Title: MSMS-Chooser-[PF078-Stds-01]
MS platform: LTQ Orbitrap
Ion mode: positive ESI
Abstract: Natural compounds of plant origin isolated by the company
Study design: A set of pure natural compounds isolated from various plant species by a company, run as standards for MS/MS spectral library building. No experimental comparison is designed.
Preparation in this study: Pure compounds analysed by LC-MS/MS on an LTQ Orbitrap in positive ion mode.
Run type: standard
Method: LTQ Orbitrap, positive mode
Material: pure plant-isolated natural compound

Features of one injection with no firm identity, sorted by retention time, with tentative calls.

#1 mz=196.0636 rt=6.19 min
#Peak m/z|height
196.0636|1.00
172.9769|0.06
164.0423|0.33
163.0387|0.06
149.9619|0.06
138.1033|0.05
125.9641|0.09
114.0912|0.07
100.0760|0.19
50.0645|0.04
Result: Best ion formula, uncertain: C6H14NO4S+.

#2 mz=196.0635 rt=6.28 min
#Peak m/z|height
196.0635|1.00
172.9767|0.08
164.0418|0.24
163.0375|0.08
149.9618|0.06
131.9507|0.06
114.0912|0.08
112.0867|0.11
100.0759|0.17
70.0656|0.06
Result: Best ion formula, uncertain: C6H14NO4S+.

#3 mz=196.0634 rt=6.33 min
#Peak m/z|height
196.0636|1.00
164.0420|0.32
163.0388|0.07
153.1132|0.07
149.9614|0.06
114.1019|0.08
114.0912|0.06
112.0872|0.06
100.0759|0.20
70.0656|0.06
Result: Best ion formula, uncertain: C6H14NO4S+.

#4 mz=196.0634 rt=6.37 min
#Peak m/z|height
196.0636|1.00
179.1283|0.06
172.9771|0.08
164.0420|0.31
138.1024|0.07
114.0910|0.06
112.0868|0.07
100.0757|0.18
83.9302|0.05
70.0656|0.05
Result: Best ion formula, uncertain: C6H14NO4S+.

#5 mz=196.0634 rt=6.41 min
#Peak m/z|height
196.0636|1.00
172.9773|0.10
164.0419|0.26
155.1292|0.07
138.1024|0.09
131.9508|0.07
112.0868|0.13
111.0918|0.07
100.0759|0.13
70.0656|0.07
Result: Ion C6H14NO4S+, likely [M+H]+ of C6H13NO4S; structure open.

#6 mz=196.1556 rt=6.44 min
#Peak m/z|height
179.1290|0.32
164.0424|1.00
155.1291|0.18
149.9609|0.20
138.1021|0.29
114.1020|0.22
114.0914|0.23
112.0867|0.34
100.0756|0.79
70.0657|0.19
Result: Best ion formula, uncertain: C9H18N5+.

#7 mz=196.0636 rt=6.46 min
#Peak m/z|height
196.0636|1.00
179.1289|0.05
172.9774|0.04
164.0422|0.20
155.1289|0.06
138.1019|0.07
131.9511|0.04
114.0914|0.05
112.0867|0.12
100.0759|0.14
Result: Best ion formula, uncertain: C6H14NO4S+.

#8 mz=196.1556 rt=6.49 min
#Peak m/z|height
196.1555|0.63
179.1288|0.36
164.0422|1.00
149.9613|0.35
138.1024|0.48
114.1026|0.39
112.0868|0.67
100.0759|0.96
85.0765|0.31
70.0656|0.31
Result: The ion is C9H18N5+. Confidence 0.99.
Fragment ions: 70.0656 C4H8N+; 85.0765 C4H9N2+; 112.0868 C5H10N3+ (C4H8N2 lost); 114.1026 C5H12N3+ (C4H6N2 lost); 138.1024 C7H12N3+ (C2H6N2 lost); 179.1288 C9H15N4+ (NH3 lost); 196.1555 C9H18N5+ precursor
